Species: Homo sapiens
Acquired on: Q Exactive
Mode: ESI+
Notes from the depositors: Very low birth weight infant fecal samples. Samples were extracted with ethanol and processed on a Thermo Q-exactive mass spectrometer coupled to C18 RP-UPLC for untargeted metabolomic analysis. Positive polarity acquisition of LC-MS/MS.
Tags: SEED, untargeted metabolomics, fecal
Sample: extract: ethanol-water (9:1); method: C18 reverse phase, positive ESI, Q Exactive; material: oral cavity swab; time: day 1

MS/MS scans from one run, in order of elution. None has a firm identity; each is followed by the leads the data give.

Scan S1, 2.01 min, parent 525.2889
big peaks (>40%): [151.0392 [C8H7O3+], 525.2895 [precursor]]
mid-size peaks (10-40%): [124.0392, 140.0685, 177.1641 [C13H21+], 169.0499 [C8H9O4+], 181.0499 [C9H9O4+], 268.0816, 137.0601 [C8H9O2+], 281.1350, 267.1567, 295.0826]
small peaks (<10%): [106.0288, 125.0602 [C7H9O2+], 152.0428, 127.0393, 220.1053, 219.1028, 121.1012, 81.0339, 85.0285, 145.0501, 133.0647, 69.0337, 163.0761, 111.0443, 167.0717, 97.0285, 321.1302, 213.1853, 183.1026, 175.0763, 189.0912]
Result: Likely formula C24H44O12 ([M+H]+, ion C24H45O12+). This scan alone may not settle the call. Estimated probability 0.74.

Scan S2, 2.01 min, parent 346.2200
big peaks (>40%): [265.1434 [C15H21O4+ loss of C2H11NO2], 283.1537 [C15H23O5+ loss of C2H9NO], 99.0442 [C5H7O2+], 109.0649 [C7H9O+], 125.0599 [C7H9O2+], 183.1018 [C10H15O3+], 293.1741 [C17H25O4+ loss of 2 H2O + NH3], 123.0805, 95.0492 [C6H7O+], 247.1332 [C15H19O3+ loss of C2H13NO3]]
mid-size peaks (10-40%): [107.0857 [C8H11+], 151.0757 [C9H11O2+], 165.0916 [C10H13O2+], 137.0598 [C8H9O2+], 125.0963 [C8H13O+], 167.0705 [C9H11O3+], 97.0650 [C6H9O+], 95.0857 [C7H11+], 121.1011 [C9H13+], 93.0700 [C7H9+], 181.0860 [C10H13O3+], 137.0963 [C9H13O+], 149.0963 [C10H13O+], 139.0754 [C8H11O2+], 209.1173, 153.0913 [C9H13O2+], 127.0756 [C7H11O2+], 111.0805 [C7H11O+], 167.1066 [C10H15O2+], 275.1638 [C17H23O3+ loss of H9NO3], 81.0701 [C6H9+], 311.1844 [C17H27O5+ loss of H2O + NH3], 101.0600 [C5H9O2+], 225.1118, 141.0912 [C8H13O2+], 121.0650 [C8H9O+]]
Result: Likely formula C17H28O6 ([M+NH4]+, ion C17H32NO6+). Estimated probability 0.75.

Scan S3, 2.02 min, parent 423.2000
big peaks (>40%): [167.0705 [C9H11O3+]]
mid-size peaks (10-40%): [423.1992 [precursor], 193.0861 [C11H13O3+], 163.0755 [C10H11O2+], 155.0704 [C8H11O3+]]
small peaks (<10%): [168.0738, 161.0598 [C10H9O2+], 227.0918 [C11H15O5+], 181.0498 [C9H9O4+], 181.0860 [C10H13O3+], 131.0493 [C9H7O+], 107.0492 [C7H7O+], 207.1015 [C12H15O3+], 165.0912 [C10H13O2+], 140.0470, 137.0598, 179.0705, 133.0648, 73.0288, 151.0752, 161.0962, 187.0755, 233.1180, 105.0700, 227.1273, 145.0650, 123.0442, 175.0754, 237.1122, 209.0810, 177.0913, 194.0894, 219.1022, 164.0790, 69.0339, 201.0906]
Result: Tentatively 5,5'-Dimethoxysecoisolariciresinol, COc1cc(CC(CO)C(CO)Cc2cc(OC)c(O)c(OC)c2)cc(OC)c1O (C22H30O8, [M+H]+). Likely class: Dibenzylbutane lignans. Estimated probability 0.53.
Ranked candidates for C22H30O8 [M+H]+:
- 5,5'-Dimethoxysecoisolariciresinol, COc1cc(CC(CO)C(CO)Cc2cc(OC)c(O)c(OC)c2)cc(OC)c1O: 53%
- COc1cc(CC(O)C(O)CC(O)CCc2cc(OC)c(O)c(OC)c2)ccc1O: 4%
- not listed: 43%

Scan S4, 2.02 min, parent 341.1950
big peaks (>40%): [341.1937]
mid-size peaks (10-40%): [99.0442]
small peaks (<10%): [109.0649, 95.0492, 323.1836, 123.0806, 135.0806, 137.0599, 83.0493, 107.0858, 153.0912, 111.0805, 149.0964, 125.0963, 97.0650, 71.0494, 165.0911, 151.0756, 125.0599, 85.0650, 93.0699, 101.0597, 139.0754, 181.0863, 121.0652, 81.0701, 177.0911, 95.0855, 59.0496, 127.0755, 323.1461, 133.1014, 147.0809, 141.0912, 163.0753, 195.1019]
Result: Formula candidates: C18H29O6+ 0.86. Under C18H29O6+: assigned ions: 195.1019 C11H15O3+, 181.0863 C10H13O3+, 177.0911 C11H13O2+, 165.0911 C10H13O2+, 163.0753 C10H11O2+, 153.0912 C9H13O2+, 151.0756 C9H11O2+, 149.0964 C10H13O+, 147.0809 C10H11O+, 141.0912 C8H13O2+, 139.0754 C8H11O2+, 137.0599 C8H9O2+, 135.0806 C9H11O+, 133.1014 C10H13+, 127.0755 C7H11O2+, 125.0963 C8H13O+, 125.0599 C7H9O2+, 121.0652 C8H9O+, 111.0805 C7H11O+, 109.0649 C7H9O+, 107.0858 C8H11+, 101.0597 C5H9O2+, 99.0442 C5H7O2+, 97.0650 C6H9O+, 95.0855 C7H11+, 95.0492 C6H7O+, 93.0699 C7H9+, 85.0650 C5H9O+, 83.0493 C5H7O+, 81.0701 C6H9+, 71.0494 C4H7O+, 59.0496 C3H7O+. Losses from the precursor: H2O to 323.1836.

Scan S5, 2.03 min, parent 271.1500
big peaks (>40%): [97.0649 [C6H9O+], 99.0442 [C5H7O2+], 219.1019, 193.1225 [C12H17O2+ loss of H7NaO3], 237.1124, 141.0547 [C7H9O3+], 235.1331, 127.0755 [C7H11O2+], 123.0805]
mid-size peaks (10-40%): [135.0805 [C9H11O+], 149.0963 [C10H13O+], 175.1120 [C12H15O+ loss of H9NaO4], 109.0649 [C7H9O+], 217.1226, 159.0807, 153.0911 [C9H13O2+], 253.1435, 255.1227, 195.1016, 271.1511 [precursor], 141.0913 [C8H13O2+], 95.0492 [C6H7O+], 95.0857 [C7H11+], 177.0912, 133.1012 [C10H13+], 211.0761, 125.0600 [C7H9O2+], 71.0495 [C4H7O+], 107.0856 [C8H11+], 183.0807, 93.0699 [C7H9+], 125.0962 [C8H13O+], 165.1277 [C11H17O+], 81.0700 [C6H9+], 147.1172 [C11H15+], 99.0805 [C6H11O+]]
Result: Ion formula probably C12H24NaO5+. May be an in-source fragment. Estimated probability 0.58.

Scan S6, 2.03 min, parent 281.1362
big peaks (>40%): [281.1358 [precursor]]
mid-size peaks (10-40%): [99.0441 [C5H7O2+], 165.0891 [C8H14NaO2+], 139.0367 [C5H8NaO3+]]
small peaks (<10%): [263.1275, 71.0495 [C4H7O+], 109.0648 [C7H9O+], 95.0492 [C6H7O+], 245.1173, 203.1066 [C13H15O2+ loss of H7NaO3], 163.0757 [C10H11O2+], 221.1178 [C13H17O3+ loss of H5NaO2], 135.0804 [C9H11O+], 123.0806, 177.0913 [C11H13O2+], 107.0855 [C8H11+], 127.1117 [C8H15O+], 175.1123 [C12H15O+], 127.0392 [C6H7O3+], 161.0965 [C11H13O+], 181.0858 [C10H13O3+], 137.0961 [C9H13O+], 166.0927, 93.0700 [C7H9+], 125.0598 [C7H9O2+], 195.1019 [C11H15O3+ loss of C2H7NaO2], 97.0649 [C6H9O+], 121.0649 [C8H9O+], 159.0809 [C11H11O+], 147.0804 [C10H11O+], 83.0492 [C5H7O+], 81.0701 [C6H9+], 155.1072 [C9H15O2+], 245.1567, 217.1225, 149.0961 [C10H13O+]]
Result: Likely formula C13H22O5 ([M+Na]+, ion C13H22NaO5+). Estimated probability 0.81.

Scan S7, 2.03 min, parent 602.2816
big peaks (>40%): [167.0705 [C9H11O3+]]
mid-size peaks (10-40%): [193.0862 [C11H13O3+], 163.0756 [C10H11O2+], 405.1915 [C22H29O7+], 355.1547]
small peaks (<10%): [168.0741, 161.0599 [C10H9O2+], 387.1816, 179.0704 [C10H11O3+], 181.0862 [C10H13O3+], 151.0757 [C9H11O2+], 233.1175 [C14H17O3+], 249.1120 [C14H17O4+], 131.0492 [C9H7O+], 177.0914 [C11H13O2+], 137.0600 [C8H9O2+], 107.0491 [C7H7O+], 250.1162, 187.0753, 323.1265, 237.1124, 151.0395, 406.1946, 194.0891, 181.0499, 133.0654, 201.0915, 147.0442, 145.0651, 219.1021, 164.0789, 167.0340, 173.0598]
Result: Tentatively COc1cc(CC(CO)C(COC2OC(CO)C(O)C(O)C2O)Cc2cc(OC)c(O)c(OC)c2)cc(OC)c1O or a related isomer (C28H40O13, [M+NH4]+). Likely class: Lignan glycosides. Estimated probability 0.51.
Ranked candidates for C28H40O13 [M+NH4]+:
- COc1cc(CC(CO)C(COC2OC(CO)C(O)C(O)C2O)Cc2cc(OC)c(O)c(OC)c2)cc(OC)c1O: 23%
- COCC(Cc1cc(OC)c(O)c(OC)c1)C(COC1OC(CO)C(O)C(O)C1O)Cc1cc(O)c(O)c(OC)c1: 4%
- COc1cc(CC(CO)C(CO)Cc2cc(OC)c(OC3OC(CO)C(O)C(O)C3O)c(OC)c2)cc(OC)c1O: 3%
- not listed: 70%

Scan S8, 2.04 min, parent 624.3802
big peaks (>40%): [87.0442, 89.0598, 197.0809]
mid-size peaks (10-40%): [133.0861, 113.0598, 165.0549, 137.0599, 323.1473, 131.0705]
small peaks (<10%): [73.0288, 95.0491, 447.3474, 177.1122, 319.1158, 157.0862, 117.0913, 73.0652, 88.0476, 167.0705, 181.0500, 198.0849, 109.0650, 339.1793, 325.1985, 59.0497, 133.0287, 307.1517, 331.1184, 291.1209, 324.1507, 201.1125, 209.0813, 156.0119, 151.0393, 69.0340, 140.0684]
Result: Fragments with one fitting formula: 131.0705 C6H11O3+, 89.0598 C4H9O2+, 87.0442 C4H7O2+, 73.0288 C3H5O2+.

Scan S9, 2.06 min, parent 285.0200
big peaks (>40%): [156.0116 [C6H6NO2S+], 141.0912]
mid-size peaks (10-40%): [108.0445 [C6H6NO+], 123.0806, 92.0495 [C6H6N+], 285.0206 [precursor]]
small peaks (<10%): [95.0856, 129.0548, 157.0151, 81.0701 [C6H9+], 251.1281, 130.0169, 68.0499, 99.0442, 110.0602, 173.0964, 269.1386, 267.1712, 233.1175, 215.1071, 109.0478, 70.0655]
Result: Tentatively Sulfachloropyridazine, Nc1ccc(S(=O)(=O)Nc2ccc(Cl)nn2)cc1 (C10H9ClN4O2S, [M+H]+). Likely class: Benzene and substituted derivatives. Estimated probability 0.50.
Ranked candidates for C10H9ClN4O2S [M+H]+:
- Sulfachloropyridazine, Nc1ccc(S(=O)(=O)Nc2ccc(Cl)nn2)cc1: 50%
- Sulfaclozine, Nc1ccc(S(=O)(=O)Nc2cncc(Cl)n2)cc1: 13%
- not listed: 37%

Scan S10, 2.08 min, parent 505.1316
big peaks (>40%): [505.1325 [precursor], 181.0497 [C9H9O4+]]
small peaks (<10%): [182.0533, 162.0289 [C7H7NaO3+•], 279.0859 [C14H15O6+], 99.0442 [C5H7O2+], 85.0284 [C4H5O2+], 220.0353, 155.0703 [C8H11O3+], 234.0867, 277.1054 [C13H18NaO5+], 95.0491 [C6H7O+], 151.0394 [C8H7O3+], 137.0600, 127.0395, 127.0755, 89.0598, 123.0808, 140.0466, 199.0605, 263.0884, 167.0708, 181.0847, 59.0497, 343.1043, 123.0440, 107.0488, 109.0648, 83.0495, 447.3458, 265.1042, 365.0849, 221.0814, 209.1179]
Result: Tentatively 4-Hydroxy-2-methoxyphenol 1-O-(6-O-syringoyl)glucoside, COc1cc(O)ccc1OC1OC(COC(=O)c2cc(OC)c(O)c(OC)c2)C(O)C(O)C1O or a related isomer (C22H26O12, [M+Na]+). Likely class: Tannins. Estimated probability 0.51.
Ranked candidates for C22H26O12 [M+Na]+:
- 4-Hydroxy-2-methoxyphenol 1-O-(6-O-syringoyl)glucoside, COc1cc(O)ccc1OC1OC(COC(=O)c2cc(OC)c(O)c(OC)c2)C(O)C(O)C1O: 10%
- COc1cc(OC2OC(COC(=O)c3cc(OC)c(O)c(OC)c3)C(O)C(O)C2O)ccc1O: 8%
- not listed: 82%

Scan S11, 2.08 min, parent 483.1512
big peaks (>40%): [181.0498 [C9H9O4+]]
mid-size peaks (10-40%): [182.0531, 151.0392 [C8H7O3+]]
small peaks (<10%): [231.0655 [C13H11O4+], 140.0683, 140.0471, 199.0600 [C9H11O5+], 325.0917, 137.0598, 81.0338, 153.1273, 155.0709, 85.0285, 203.0702, 97.0286, 127.0392]
Result: Tentatively COc1cc(OC2OC(COC(=O)c3cc(OC)c(O)c(OC)c3)C(O)C(O)C2O)ccc1O or a related isomer (C22H26O12, [M+H]+). Likely class: Tannins. Estimated probability 0.51.
Ranked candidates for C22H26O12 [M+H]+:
- COc1cc(OC2OC(COC(=O)c3cc(OC)c(O)c(OC)c3)C(O)C(O)C2O)ccc1O: 16%
- 4-Hydroxy-2-methoxyphenol 1-O-(6-O-syringoyl)glucoside, COc1cc(O)ccc1OC1OC(COC(=O)c2cc(OC)c(O)c(OC)c2)C(O)C(O)C1O: 4%
- not listed: 80%

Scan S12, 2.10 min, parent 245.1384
big peaks (>40%): [211.1331, 125.0962 [C8H13O+], 97.1013 [C7H13+], 189.1123 [C9H17O4+ loss of C3H4O], 193.1225]
mid-size peaks (10-40%): [245.1384 [precursor], 125.0599 [C7H9O2+], 95.0856 [C7H11+], 83.0857 [C6H11+], 107.0856 [C8H11+], 227.1281 [C12H19O4+ loss of H2O], 55.0548 [C4H7+], 171.1017 [C9H15O3+ loss of C3H6O2], 57.0340 [C3H5O+]]
small peaks (<10%): [165.1276 [C11H17O+ loss of CH4O4], 123.0806, 67.0546 [C5H7+], 71.0495 [C4H7O+], 81.0701 [C6H9+], 183.1382 [C11H19O2+ loss of CH2O3], 135.0805 [C9H11O+], 126.0996, 93.0700 [C7H9+], 79.0545 [C6H7+], 175.1118, 153.0912 [C9H13O2+ loss of C3H8O3], 190.1158, 99.0441 [C5H7O2+], 69.0339 [C4H5O+], 121.0649 [C8H9O+], 98.1045, 143.1069, 147.1170, 69.0702, 109.1013, 113.0598]
Result: Ion formula C12H21O5+; adduct and structure open. Estimated probability 1.00.

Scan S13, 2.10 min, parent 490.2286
big peaks (>40%): [127.0391 [C6H7O3+], 103.0391 [C4H7O3+], 85.0286 [C4H5O2+], 145.0497 [C6H9O4+], 163.0603 [C6H11O5+]]
mid-size peaks (10-40%): [99.0441 [C5H7O2+], 97.0286 [C5H5O2+], 307.1019 [C12H19O9+]]
small peaks (<10%): [109.0285 [C6H5O2+], 103.0753 [C5H11O2+], 89.0598 [C4H9O2+], 59.0496 [C3H7O+], 187.0603 [C8H11O5+], 128.0424, 133.0861 [C6H13O3+], 447.3473, 107.0493 [C7H7O+], 205.0710 [C8H13O6+], 271.0815 [C12H15O7+], 247.0792, 146.0529, 69.0338, 289.0914, 164.0636, 81.0337, 104.0422, 147.1018, 257.1174, 275.1276, 181.0498, 86.0317, 215.1070, 87.0442, 215.0702, 73.0287]
Result: Tentatively CC(CCc1ccc(O)cc1)OC1OC(COC(=O)CC(C)(O)CC(=O)O)C(O)C(O)C1O or a related isomer (C22H32O11, [M+NH4]+). Estimated probability 0.51.
Ranked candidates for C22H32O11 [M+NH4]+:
- CC(CCc1ccc(O)cc1)OC1OC(COC(=O)CC(C)(O)CC(=O)O)C(O)C(O)C1O: 24%
- not listed: 76%

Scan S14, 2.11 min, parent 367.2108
big peaks (>40%): [367.2100 [precursor]]
small peaks (<10%): [87.0442 [C4H7O2+], 99.0442 [C5H7O2+], 89.0598 [C4H9O2+], 349.1998 [C20H29O5+ loss of H2O], 251.0892, 349.1622, 235.0946, 109.0649 [C7H9O+], 95.0494 [C6H7O+], 123.0806, 165.0921 [C10H13O2+], 133.0861 [C6H13O3+], 137.0596 [C8H9O2+], 59.0496 [C3H7O+], 309.1667, 135.0806 [C9H11O+], 183.1015 [C10H15O3+], 149.0965 [C10H13O+], 309.1299, 85.0649 [C5H9O+], 93.0698 [C7H9+], 139.0754 [C8H11O2+], 127.0754 [C7H11O2+], 107.0857 [C8H11+], 125.0963 [C8H13O+], 331.1912 [C20H27O4+ loss of 2 H2O], 83.0493 [C5H7O+], 71.0495 [C4H7O+], 119.0857 [C9H11+], 121.0649 [C8H9O+], 111.0800 [C7H11O+], 251.1262, 153.0914 [C9H13O2+], 211.0941, 137.0961 [C9H13O+]]
Result: Likely formula C20H30O6 ([M+H]+, ion C20H31O6+). This scan alone may not settle the call. Estimated probability 0.75.

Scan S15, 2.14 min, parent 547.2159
big peaks (>40%): [547.2155 [precursor]]
mid-size peaks (10-40%): [181.0499 [C9H9O4+], 89.0598 [C4H9O2+], 133.0861 [C6H13O3+], 267.1565 [C13H24NaO4+], 137.0598 [C8H9O2+], 167.0703 [C9H11O3+], 99.0443 [C5H7O2+], 118.0863]
small peaks (<10%): [291.1213, 123.0444 [C7H7O2+], 183.1021 [C10H15O3+], 87.0443 [C4H7O2+], 303.1188 [C15H20NaO5+], 151.0392 [C8H7O3+], 165.0909 [C10H13O2+], 143.1066 [C8H15O2+], 127.0390 [C6H7O3+], 303.0864 [C16H15O6+], 181.0853 [C10H13O3+], 121.0651 [C8H9O+], 304.7010, 103.0393 [C4H7O3+], 95.0493 [C6H7O+], 279.1208 [C13H20NaO5+], 182.0549, 151.0754 [C9H11O2+], 163.0757 [C10H11O2+], 133.1011 [C10H13+], 481.2541, 172.1785, 205.0494 [C11H9O4+], 107.0859 [C8H11+], 264.1321, 268.1596, 73.0287 [C3H5O2+]]
Result: Likely formula C26H36O11 ([M+Na]+, ion C26H36NaO11+). Estimated probability 0.87.

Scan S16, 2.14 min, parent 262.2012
big peaks (>40%): [125.0962 [C8H13O+], 227.1283, 97.1013 [C7H13+], 189.1123 [C9H17O4+ loss of C4H11N], 245.1384]
mid-size peaks (10-40%): [227.1636 [C13H23O3+ loss of H2O + NH3], 209.1538 [C13H21O2+ loss of 2 H2O + NH3], 109.1013 [C8H13+], 127.1118 [C8H15O+], 107.0856 [C8H11+], 83.0857 [C6H11+], 171.1017, 151.1119 [C10H15O+], 55.0547 [C4H7+], 67.0546 [C5H7+], 135.0805 [C9H11O+], 123.0805]
small peaks (<10%): [153.0911, 191.1431 [C13H19O+ loss of H9NO3], 99.0441 [C5H7O2+], 81.0701 [C6H9+], 85.0649 [C5H9O+], 69.0338 [C4H5O+], 93.0700 [C7H9+], 71.0494 [C4H7O+], 79.0544 [C6H7+], 143.1068 [C8H15O2+], 228.1677, 133.1012 [C10H13+], 57.0340 [C3H5O+], 210.1573, 169.1225 [C10H17O2+ loss of C3H11NO2], 173.1326 [C13H17+ loss of H11NO4], 69.0702 [C5H9+], 99.0805 [C6H11O+], 111.0805]
Result: Ion formula probably C13H28NO4+. Estimated probability 0.55.
